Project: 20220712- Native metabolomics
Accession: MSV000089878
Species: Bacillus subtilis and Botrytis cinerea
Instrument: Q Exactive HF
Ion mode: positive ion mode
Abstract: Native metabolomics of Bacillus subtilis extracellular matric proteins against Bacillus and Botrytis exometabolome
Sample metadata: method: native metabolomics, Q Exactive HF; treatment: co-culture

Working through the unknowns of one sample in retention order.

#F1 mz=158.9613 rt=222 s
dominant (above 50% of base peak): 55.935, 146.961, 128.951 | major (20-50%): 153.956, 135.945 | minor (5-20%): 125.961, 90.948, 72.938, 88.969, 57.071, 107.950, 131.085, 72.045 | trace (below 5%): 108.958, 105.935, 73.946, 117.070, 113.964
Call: Likely inorganic or metal-containing ion.

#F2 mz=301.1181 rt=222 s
dominant (above 50% of base peak): 283.107 [C16H15N2O3+ (loss of H2O)] | major (20-50%): 211.087 [C13H11N2O+ (loss of C3H6O3)], 239.081 [C14H11N2O2+ (loss of C2H6O2)] | minor (5-20%): 185.071 [C11H9N2O+ (loss of C5H8O3)], 247.086 [C16H11N2O+ (loss of 3 H2O)], 265.097 [C16H13N2O2+ (loss of 2 H2O)], 235.087 [C15H11N2O+ (loss of CH6O3)] | trace (below 5%): 301.118 [C16H17N2O4+ (precursor)], 213.066, 222.079, 223.087
Call: [M+H]+ of C16H16N2O4; best candidate, uncertain: 3,4,5-trihydroxy-1-(9H-pyrido[3,4-b]indol-1-yl)pentan-1-one, O=C(CC(O)C(O)CO)c1nccc2c1[nH]c1ccccc12.
Chance of each structure for C16H16N2O4 [M+H]+: 3,4,5-trihydroxy-1-(9H-pyrido[3,4-b]indol-1-yl)pentan-1-one, O=C(CC(O)C(O)CO)c1nccc2c1[nH]c1ccccc12 0.64; 3,4,5-trihydroxy-2-(9H-pyrido[3,4-b]indol-1-yl)pentanal, O=CC(c1nccc2c1[nH]c1ccccc12)C(O)C(O)CO 0.03; something else 0.33

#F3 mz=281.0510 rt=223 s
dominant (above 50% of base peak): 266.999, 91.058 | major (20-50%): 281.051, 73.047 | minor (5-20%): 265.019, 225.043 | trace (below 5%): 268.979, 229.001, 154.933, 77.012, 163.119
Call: Likely siloxane background ion.

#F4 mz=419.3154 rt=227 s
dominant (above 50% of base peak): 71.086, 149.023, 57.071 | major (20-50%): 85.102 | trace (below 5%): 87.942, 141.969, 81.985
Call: Small ions: 85.102 C6H13+, 71.086 C5H11+.

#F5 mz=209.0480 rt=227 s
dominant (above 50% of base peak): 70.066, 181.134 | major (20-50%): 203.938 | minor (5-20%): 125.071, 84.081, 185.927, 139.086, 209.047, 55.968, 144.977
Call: Small ions: 70.066 C4H8N+. Often a marker: 70.066 (proline immonium); isomers are possible.

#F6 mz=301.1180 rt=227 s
dominant (above 50% of base peak): 283.107 [C16H15N2O3+ (loss of H2O)] | major (20-50%): 211.086 [C13H11N2O+ (loss of C3H6O3)], 239.081 [C14H11N2O2+ (loss of C2H6O2)] | minor (5-20%): 185.071 [C11H9N2O+ (loss of C5H8O3)], 247.086 [C16H11N2O+ (loss of 3 H2O)], 265.097 [C16H13N2O2+ (loss of 2 H2O)], 235.086 [C15H11N2O+ (loss of CH6O3)] | trace (below 5%): 301.118 [C16H17N2O4+ (precursor)], 213.066, 222.079
Call: [M+H]+ of C16H16N2O4; best candidate, uncertain: 3,4,5-trihydroxy-1-(9H-pyrido[3,4-b]indol-1-yl)pentan-1-one, O=C(CC(O)C(O)CO)c1nccc2c1[nH]c1ccccc12.
Chance of each structure for C16H16N2O4 [M+H]+: 3,4,5-trihydroxy-1-(9H-pyrido[3,4-b]indol-1-yl)pentan-1-one, O=C(CC(O)C(O)CO)c1nccc2c1[nH]c1ccccc12 0.64; 3,4,5-trihydroxy-2-(9H-pyrido[3,4-b]indol-1-yl)pentanal, O=CC(c1nccc2c1[nH]c1ccccc12)C(O)C(O)CO 0.03; something else 0.33

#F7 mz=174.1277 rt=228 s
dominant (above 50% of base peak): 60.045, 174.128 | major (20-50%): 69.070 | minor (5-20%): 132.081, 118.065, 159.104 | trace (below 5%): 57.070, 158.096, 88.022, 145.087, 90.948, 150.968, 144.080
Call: Ion formula C12H16N+; adduct and structure open.

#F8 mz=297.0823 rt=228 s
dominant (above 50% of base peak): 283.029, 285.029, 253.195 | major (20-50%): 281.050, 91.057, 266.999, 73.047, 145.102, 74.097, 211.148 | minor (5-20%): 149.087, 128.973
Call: Small ions: 74.097 C4H12N+.

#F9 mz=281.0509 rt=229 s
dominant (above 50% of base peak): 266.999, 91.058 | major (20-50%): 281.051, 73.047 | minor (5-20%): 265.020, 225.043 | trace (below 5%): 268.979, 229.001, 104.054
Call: Likely siloxane background ion.

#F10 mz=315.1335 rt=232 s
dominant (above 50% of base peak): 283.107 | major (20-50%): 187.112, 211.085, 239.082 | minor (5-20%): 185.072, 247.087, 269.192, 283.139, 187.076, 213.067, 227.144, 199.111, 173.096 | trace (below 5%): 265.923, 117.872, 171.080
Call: Likely formula C17H18N2O4 ([M+H]+, ion C17H19N2O4+).

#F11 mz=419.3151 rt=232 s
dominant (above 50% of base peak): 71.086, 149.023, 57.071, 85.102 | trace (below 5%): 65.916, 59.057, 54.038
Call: Small ions: 85.102 C6H13+, 71.086 C5H11+.

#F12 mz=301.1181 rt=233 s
dominant (above 50% of base peak): 283.107 [C16H15N2O3+ (loss of H2O)] | major (20-50%): 211.086 [C13H11N2O+ (loss of C3H6O3)], 239.081 [C14H11N2O2+ (loss of C2H6O2)] | minor (5-20%): 185.071 [C11H9N2O+ (loss of C5H8O3)], 247.086 [C16H11N2O+ (loss of 3 H2O)], 265.097 [C16H13N2O2+ (loss of 2 H2O)], 235.086 [C15H11N2O+ (loss of CH6O3)] | trace (below 5%): 213.066 [C12H9N2O2+ (loss of C4H8O2)], 301.118 [C16H17N2O4+ (precursor)], 222.079
Call: [M+H]+ of C16H16N2O4; best candidate, uncertain: 3,4,5-trihydroxy-1-(9H-pyrido[3,4-b]indol-1-yl)pentan-1-one, O=C(CC(O)C(O)CO)c1nccc2c1[nH]c1ccccc12.
Chance of each structure for C16H16N2O4 [M+H]+: 3,4,5-trihydroxy-1-(9H-pyrido[3,4-b]indol-1-yl)pentan-1-one, O=C(CC(O)C(O)CO)c1nccc2c1[nH]c1ccccc12 0.64; 3,4,5-trihydroxy-2-(9H-pyrido[3,4-b]indol-1-yl)pentanal, O=CC(c1nccc2c1[nH]c1ccccc12)C(O)C(O)CO 0.03; something else 0.33

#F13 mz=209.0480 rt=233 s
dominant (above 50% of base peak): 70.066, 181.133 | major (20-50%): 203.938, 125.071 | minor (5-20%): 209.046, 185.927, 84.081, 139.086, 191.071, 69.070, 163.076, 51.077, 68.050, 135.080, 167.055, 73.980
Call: Small ions: 70.066 C4H8N+, 69.070 C5H9+, 68.050 C4H6N+. Often a marker: 70.066 (proline immonium); isomers are possible.

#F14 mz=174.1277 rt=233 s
dominant (above 50% of base peak): 174.128 [C12H16N+ (precursor)] | major (20-50%): 60.045, 132.081 [C9H10N+ (loss of C3H6)] | minor (5-20%): 118.065 [C8H8N+ (loss of C4H8)], 159.104 [C11H13N+•], 145.088 [C10H11N+•], 90.948 | trace (below 5%): 69.070 [C5H9+ (loss of C7H7N)], 150.969, 158.097 [C11H12N+ (loss of CH4)], 144.081 [C10H10N+ (loss of C2H6)], 57.071 [C4H9+ (loss of C8H7N)], 72.938, 91.960
Call: Ion formula C12H16N+; adduct and structure open.

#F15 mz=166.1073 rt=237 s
dominant (above 50% of base peak): 166.107 [C6H16NO4+ (precursor)], 118.086 [C5H12NO2+ (loss of CH4O2)] | minor (5-20%): 56.050 [C3H6N+ (loss of C3H10O4)], 74.061 [C3H8NO+ (loss of C3H8O3)], 58.066 [C3H8N+ (loss of C3H8O4)] | trace (below 5%): 122.081 [C4H12NO3+ (loss of C2H4O)], 120.081, 148.076, 124.076, 136.076
Call: [M+H]+ of C6H15NO4; best candidate, uncertain: 2-hydroxy-N,N-bis(2-hydroxyethyl)ethanamine oxide, [O-][N+](CCO)(CCO)CCO.
Chance of each structure for C6H15NO4 [M+H]+: 2-hydroxy-N,N-bis(2-hydroxyethyl)ethanamine oxide, [O-][N+](CCO)(CCO)CCO 0.63; something else 0.37

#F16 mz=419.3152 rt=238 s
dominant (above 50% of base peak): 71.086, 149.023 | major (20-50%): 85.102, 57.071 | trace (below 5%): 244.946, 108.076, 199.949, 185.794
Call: Formula candidates: C26H43O4+, score 0.83. If right, neutral C26H42O4, [M+H]+. Under C26H43O4+: fragments: 149.023 C8H5O3+, 85.102 C6H13+, 71.086 C5H11+, 57.071 C4H9+.

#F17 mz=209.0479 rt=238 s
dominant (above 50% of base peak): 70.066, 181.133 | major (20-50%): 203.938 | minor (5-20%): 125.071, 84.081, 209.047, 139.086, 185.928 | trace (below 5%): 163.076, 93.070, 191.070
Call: Small ions: 70.066 C4H8N+. Often a marker: 70.066 (proline immonium); isomers are possible.

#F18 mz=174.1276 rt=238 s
dominant (above 50% of base peak): 174.128 [C12H16N+ (precursor)] | major (20-50%): 132.081 [C9H10N+ (loss of C3H6)] | minor (5-20%): 60.045, 118.065 [C8H8N+ (loss of C4H8)], 159.104 [C11H13N+•], 145.089 [C10H11N+•], 150.969 | trace (below 5%): 57.070 [C4H9+ (loss of C8H7N)], 90.948, 72.045, 156.102, 144.080 [C10H10N+ (loss of C2H6)], 72.937, 158.097 [C11H12N+ (loss of CH4)], 128.867, 66.062
Call: [M+H]+ of C12H15N; probably 2,2,4-Trimethyl-1,2-dihydroquinoline, CC1=CC(C)(C)Nc2ccccc21 or a near isomer.
Chance of each structure for C12H15N [M+H]+: 2,2,4-Trimethyl-1,2-dihydroquinoline, CC1=CC(C)(C)Nc2ccccc21 0.40; something else 0.60

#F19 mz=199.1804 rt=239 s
dominant (above 50% of base peak): 95.050 [C6H7O+ (loss of C5H16N2)], 74.097 [C4H12N+ (loss of C7H11NO)] | major (20-50%): 100.076 [C5H10NO+ (loss of C6H13N)], 199.180 [C11H23N2O+ (precursor)] | minor (5-20%): 135.081, 99.045, 83.086 [C6H11+ (loss of C5H12N2O)], 163.075, 72.045 [C3H6NO+ (loss of C8H17N)], 181.076 | trace (below 5%): 71.050, 111.081, 84.960, 55.055, 194.943, 125.060, 107.086, 117.102
Call: Tentative composition C11H23N2O+.
Chance of each structure for C11H22N2O [M+H]+: 3-cyclohexyl-1,1-diethylurea, CCN(CC)C(=O)NC1CCCCC1 0.24; something else 0.76

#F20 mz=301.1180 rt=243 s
dominant (above 50% of base peak): 283.107 [C16H15N2O3+ (loss of H2O)] | major (20-50%): 211.086 [C13H11N2O+ (loss of C3H6O3)], 239.081 [C14H11N2O2+ (loss of C2H6O2)] | minor (5-20%): 185.071 [C11H9N2O+ (loss of C5H8O3)], 247.086 [C16H11N2O+ (loss of 3 H2O)], 265.097 [C16H13N2O2+ (loss of 2 H2O)], 235.086 [C15H11N2O+ (loss of CH6O3)] | trace (below 5%): 213.066 [C12H9N2O2+ (loss of C4H8O2)], 301.118 [C16H17N2O4+ (precursor)], 222.079, 223.087
Call: [M+H]+ of C16H16N2O4; best candidate, uncertain: 3,4,5-trihydroxy-1-(9H-pyrido[3,4-b]indol-1-yl)pentan-1-one, O=C(CC(O)C(O)CO)c1nccc2c1[nH]c1ccccc12. Likely class: Harmala alkaloids.
Chance of each structure for C16H16N2O4 [M+H]+: 3,4,5-trihydroxy-1-(9H-pyrido[3,4-b]indol-1-yl)pentan-1-one, O=C(CC(O)C(O)CO)c1nccc2c1[nH]c1ccccc12 0.64; 3,4,5-trihydroxy-2-(9H-pyrido[3,4-b]indol-1-yl)pentanal, O=CC(c1nccc2c1[nH]c1ccccc12)C(O)C(O)CO 0.03; something else 0.33

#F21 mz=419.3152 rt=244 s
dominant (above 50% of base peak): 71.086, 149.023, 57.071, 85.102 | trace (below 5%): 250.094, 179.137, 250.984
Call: Small ions: 85.102 C6H13+, 71.086 C5H11+.

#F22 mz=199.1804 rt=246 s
dominant (above 50% of base peak): 74.097 [C4H12N+ (loss of C7H11NO)], 95.050 [C6H7O+ (loss of C5H16N2)] | major (20-50%): 100.076 [C5H10NO+ (loss of C6H13N)], 199.181 [C11H23N2O+ (precursor)] | minor (5-20%): 99.044, 72.045 [C3H6NO+ (loss of C8H17N)], 135.080, 83.086 [C6H11+ (loss of C5H12N2O)], 163.075 | trace (below 5%): 55.055, 153.090, 69.071, 111.080, 125.060, 107.086, 181.074, 194.944, 83.050
Call: Likely formula C11H22N2O ([M+H]+, ion C11H23N2O+). Likely class: Organic carbonic acids and derivatives.
Chance of each structure for C11H22N2O [M+H]+: 3-cyclohexyl-1,1-diethylurea, CCN(CC)C(=O)NC1CCCCC1 0.13; Cycluron, CN(C)C(=O)NC1CCCCCCC1 0.03; something else 0.84

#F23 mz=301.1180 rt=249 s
dominant (above 50% of base peak): 283.107 [C16H15N2O3+ (loss of H2O)] | major (20-50%): 211.086 [C13H11N2O+ (loss of C3H6O3)], 239.081 [C14H11N2O2+ (loss of C2H6O2)] | minor (5-20%): 185.071 [C11H9N2O+ (loss of C5H8O3)], 247.086 [C16H11N2O+ (loss of 3 H2O)], 265.097 [C16H13N2O2+ (loss of 2 H2O)], 235.086 [C15H11N2O+ (loss of CH6O3)] | trace (below 5%): 213.066 [C12H9N2O2+ (loss of C4H8O2)], 301.118 [C16H17N2O4+ (precursor)], 222.078, 223.087
Call: [M+H]+ of C16H16N2O4; best candidate, uncertain: 3,4,5-trihydroxy-1-(9H-pyrido[3,4-b]indol-1-yl)pentan-1-one, O=C(CC(O)C(O)CO)c1nccc2c1[nH]c1ccccc12.
Chance of each structure for C16H16N2O4 [M+H]+: 3,4,5-trihydroxy-1-(9H-pyrido[3,4-b]indol-1-yl)pentan-1-one, O=C(CC(O)C(O)CO)c1nccc2c1[nH]c1ccccc12 0.64; 3,4,5-trihydroxy-2-(9H-pyrido[3,4-b]indol-1-yl)pentanal, O=CC(c1nccc2c1[nH]c1ccccc12)C(O)C(O)CO 0.03; something else 0.33

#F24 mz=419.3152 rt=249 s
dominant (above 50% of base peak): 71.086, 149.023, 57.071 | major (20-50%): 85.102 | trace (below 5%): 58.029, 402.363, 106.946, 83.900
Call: Small ions: 149.023 C8H5O3+, 85.102 C6H13+, 71.086 C5H11+. Often a marker: 149.023 (phthalate); isomers are possible.

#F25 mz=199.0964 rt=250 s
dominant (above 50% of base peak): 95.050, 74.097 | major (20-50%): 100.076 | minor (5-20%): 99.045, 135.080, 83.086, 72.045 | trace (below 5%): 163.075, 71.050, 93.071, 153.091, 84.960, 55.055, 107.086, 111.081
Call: Likely formula C10H14O4 ([M+H]+, ion C10H15O4+).
